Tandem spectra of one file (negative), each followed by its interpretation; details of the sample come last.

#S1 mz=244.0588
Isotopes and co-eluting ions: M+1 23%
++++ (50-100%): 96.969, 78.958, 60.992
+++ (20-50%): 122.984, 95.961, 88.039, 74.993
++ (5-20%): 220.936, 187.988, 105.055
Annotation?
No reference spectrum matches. Formula: undetermined. Fragments with one fitting formula: 105.055 C4H9O3-, 88.039 C3H6NO2-. It comes off at 12.8 min. Energy setting: 35.

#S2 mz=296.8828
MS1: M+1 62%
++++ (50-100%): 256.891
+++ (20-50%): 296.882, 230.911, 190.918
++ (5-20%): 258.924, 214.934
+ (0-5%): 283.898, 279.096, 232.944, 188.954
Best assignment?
Reads as inorganic or metal-containing ion. It comes off at 13.2 min. Energy setting: 35.

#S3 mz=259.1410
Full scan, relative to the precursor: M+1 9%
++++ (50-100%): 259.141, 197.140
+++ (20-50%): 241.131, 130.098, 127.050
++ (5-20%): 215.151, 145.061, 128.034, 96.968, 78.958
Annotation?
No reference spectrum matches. Formula: undetermined. Precursor loses C5H7NO3 to 130.098. Fragments with one fitting formula: 128.034 C5H6NO3-, 127.050 C5H7N2O2-. It comes off at 13.4 min. Energy setting: 35.

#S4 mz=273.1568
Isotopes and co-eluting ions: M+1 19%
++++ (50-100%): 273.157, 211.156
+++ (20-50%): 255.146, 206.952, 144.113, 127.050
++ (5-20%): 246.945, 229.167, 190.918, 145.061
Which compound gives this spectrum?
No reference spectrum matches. Formula: undetermined. Precursor loses C5H7NO3 to 144.113. Fragments with one fitting formula: 127.050 C5H7N2O2-. It comes off at 13.4 min. Energy setting: 35.

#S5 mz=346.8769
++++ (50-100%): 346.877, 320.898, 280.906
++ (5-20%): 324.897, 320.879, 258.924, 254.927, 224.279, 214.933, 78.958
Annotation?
Reads as inorganic or metal-containing ion. It comes off at 13.5 min. Energy setting: 35.

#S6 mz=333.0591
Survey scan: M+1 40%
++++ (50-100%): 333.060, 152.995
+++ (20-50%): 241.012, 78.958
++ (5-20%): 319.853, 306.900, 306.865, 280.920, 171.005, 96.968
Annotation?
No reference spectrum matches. Formula: undetermined. Precursor loses C6H10O5 to 171.005, C6H12O6 to 152.995. It comes off at 13.5 min. Energy setting: 35.

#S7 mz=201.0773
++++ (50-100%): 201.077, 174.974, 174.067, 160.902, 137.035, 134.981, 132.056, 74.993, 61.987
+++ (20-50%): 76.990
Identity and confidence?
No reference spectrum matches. Formula: undetermined. It comes off at 13.8 min. Energy setting: 35.

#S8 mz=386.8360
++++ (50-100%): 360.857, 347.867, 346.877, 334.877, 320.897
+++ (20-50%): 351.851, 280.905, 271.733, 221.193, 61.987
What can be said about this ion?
Reads as inorganic or metal-containing ion. It comes off at 14.1 min. Energy setting: 35.

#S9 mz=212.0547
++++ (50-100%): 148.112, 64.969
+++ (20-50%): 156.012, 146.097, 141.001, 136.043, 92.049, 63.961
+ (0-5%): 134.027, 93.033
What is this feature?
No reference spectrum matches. Formula: undetermined. Fragments with one fitting formula: 92.049 C6H6N-. The spectrum may be mixed. It comes off at 14.3 min. Energy setting: 35.

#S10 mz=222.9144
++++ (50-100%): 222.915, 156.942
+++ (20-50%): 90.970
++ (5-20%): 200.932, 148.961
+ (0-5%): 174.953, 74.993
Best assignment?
Reads as inorganic or metal-containing ion. It comes off at 14.4 min. Energy setting: 35.

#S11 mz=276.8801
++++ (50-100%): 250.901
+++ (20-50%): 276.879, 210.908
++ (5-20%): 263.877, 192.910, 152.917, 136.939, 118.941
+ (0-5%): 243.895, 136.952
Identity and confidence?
Reads as inorganic or metal-containing ion. It comes off at 14.5 min. Energy setting: 35.

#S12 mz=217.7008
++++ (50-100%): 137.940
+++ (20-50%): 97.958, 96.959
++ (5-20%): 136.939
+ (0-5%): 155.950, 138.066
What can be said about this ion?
Reads as inorganic or metal-containing ion. It comes off at 14.6 min. Energy setting: 35.

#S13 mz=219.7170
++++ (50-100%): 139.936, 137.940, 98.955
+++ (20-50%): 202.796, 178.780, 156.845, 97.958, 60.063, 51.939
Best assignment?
Reads as inorganic or metal-containing ion. The spectrum may be mixed. It comes off at 14.8 min. Energy setting: 35.

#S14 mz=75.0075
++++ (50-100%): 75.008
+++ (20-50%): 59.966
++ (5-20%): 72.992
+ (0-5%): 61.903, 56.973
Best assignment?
Reads as inorganic or metal-containing ion. It comes off at 15.0 min. Energy setting: 35.

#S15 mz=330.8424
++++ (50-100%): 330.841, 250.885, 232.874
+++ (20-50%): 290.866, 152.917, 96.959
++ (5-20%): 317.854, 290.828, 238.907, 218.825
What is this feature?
Reads as inorganic or metal-containing ion. It comes off at 15.5 min. Energy setting: 35.

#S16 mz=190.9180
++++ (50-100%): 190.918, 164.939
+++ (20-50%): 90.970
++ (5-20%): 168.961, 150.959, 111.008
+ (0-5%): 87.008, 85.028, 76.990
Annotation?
Reads as inorganic or metal-containing ion. It comes off at 15.7 min. Energy setting: 35.

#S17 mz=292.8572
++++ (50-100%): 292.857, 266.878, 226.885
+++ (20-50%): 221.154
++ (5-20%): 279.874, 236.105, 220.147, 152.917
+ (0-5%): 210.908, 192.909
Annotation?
Reads as inorganic or metal-containing ion. It comes off at 15.8 min. Energy setting: 35.

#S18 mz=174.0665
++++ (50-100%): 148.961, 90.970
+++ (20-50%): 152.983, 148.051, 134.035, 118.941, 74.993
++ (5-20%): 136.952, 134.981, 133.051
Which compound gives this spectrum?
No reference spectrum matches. Formula: undetermined. The spectrum may be mixed. It comes off at 16.0 min. Energy setting: 35.

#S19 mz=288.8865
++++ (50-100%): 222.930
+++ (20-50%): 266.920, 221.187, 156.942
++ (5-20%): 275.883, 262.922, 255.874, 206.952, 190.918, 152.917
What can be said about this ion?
Reads as inorganic or metal-containing ion. It comes off at 16.3 min. Energy setting: 35.

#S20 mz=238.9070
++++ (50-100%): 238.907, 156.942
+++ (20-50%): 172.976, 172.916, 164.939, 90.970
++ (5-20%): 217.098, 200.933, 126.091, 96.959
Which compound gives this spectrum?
Reads as inorganic or metal-containing ion. The spectrum may be mixed. It comes off at 16.5 min. Energy setting: 35.

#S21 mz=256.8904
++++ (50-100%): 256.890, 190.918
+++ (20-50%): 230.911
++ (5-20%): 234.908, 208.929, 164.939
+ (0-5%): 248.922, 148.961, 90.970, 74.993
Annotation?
Reads as inorganic or metal-containing ion. It comes off at 16.5 min. Energy setting: 35.

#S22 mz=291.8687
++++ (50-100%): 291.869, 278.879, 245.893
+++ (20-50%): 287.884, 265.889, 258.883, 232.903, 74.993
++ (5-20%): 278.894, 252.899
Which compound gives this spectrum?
Reads as inorganic or metal-containing ion. It comes off at 16.7 min. Energy setting: 35.

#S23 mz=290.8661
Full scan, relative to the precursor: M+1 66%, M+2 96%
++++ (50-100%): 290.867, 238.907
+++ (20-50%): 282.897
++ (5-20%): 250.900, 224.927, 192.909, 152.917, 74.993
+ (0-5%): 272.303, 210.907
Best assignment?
Reads as inorganic or metal-containing ion. It comes off at 16.8 min. Energy setting: 35.

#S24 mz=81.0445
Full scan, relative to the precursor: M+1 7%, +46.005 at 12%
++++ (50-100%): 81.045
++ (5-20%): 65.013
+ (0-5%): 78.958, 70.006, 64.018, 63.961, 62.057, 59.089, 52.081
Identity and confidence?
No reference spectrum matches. Formula: undetermined. Precursor loses NH3 to 64.018. Fragments with one fitting formula: 64.018 C4H2N-. It comes off at 17.9 min. Energy setting: 35.

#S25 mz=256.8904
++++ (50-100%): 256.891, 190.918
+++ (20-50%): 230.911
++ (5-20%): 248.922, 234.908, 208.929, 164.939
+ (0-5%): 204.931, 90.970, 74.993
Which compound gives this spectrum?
Reads as inorganic or metal-containing ion. It comes off at 18.1 min. Energy setting: 35.

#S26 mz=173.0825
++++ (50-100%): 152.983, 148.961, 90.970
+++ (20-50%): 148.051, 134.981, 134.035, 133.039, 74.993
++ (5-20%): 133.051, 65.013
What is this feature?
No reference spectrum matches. Formula: undetermined. The spectrum may be mixed. It comes off at 18.2 min. Energy setting: 35.

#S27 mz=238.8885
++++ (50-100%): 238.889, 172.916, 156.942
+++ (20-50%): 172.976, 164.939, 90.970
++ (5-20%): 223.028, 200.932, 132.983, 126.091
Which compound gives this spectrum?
Reads as inorganic or metal-containing ion. The spectrum may be mixed. It comes off at 18.3 min. Energy setting: 35.

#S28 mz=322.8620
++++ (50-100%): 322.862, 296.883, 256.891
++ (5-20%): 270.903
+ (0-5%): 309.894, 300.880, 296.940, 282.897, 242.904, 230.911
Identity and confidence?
Reads as inorganic or metal-containing ion. It comes off at 19.2 min. Energy setting: 35.

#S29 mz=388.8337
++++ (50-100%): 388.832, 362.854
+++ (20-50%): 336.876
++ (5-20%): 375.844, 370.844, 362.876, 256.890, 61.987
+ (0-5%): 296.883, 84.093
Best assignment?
Reads as inorganic or metal-containing ion. It comes off at 19.3 min. Energy setting: 35.

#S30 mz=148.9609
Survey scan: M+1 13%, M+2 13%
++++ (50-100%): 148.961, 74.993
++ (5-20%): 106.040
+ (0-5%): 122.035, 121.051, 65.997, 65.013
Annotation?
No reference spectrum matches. Formula: undetermined. It comes off at 19.8 min. Energy setting: 35.

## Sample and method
Acquired on: Q Exactive
Study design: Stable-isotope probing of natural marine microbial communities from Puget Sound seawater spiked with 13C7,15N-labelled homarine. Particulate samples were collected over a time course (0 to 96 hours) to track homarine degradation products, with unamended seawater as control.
Run details: setting: Puget Sound seawater, 8 m depth, summer; latitude and longitude as deposited: 48.15 N, 123.01 W; material: marine particulate matter on filter; dose: 90 nM; time: 12 hours; treatment: 13C7,15N-labelled homarine; method: HILIC negative mode DDA
Study: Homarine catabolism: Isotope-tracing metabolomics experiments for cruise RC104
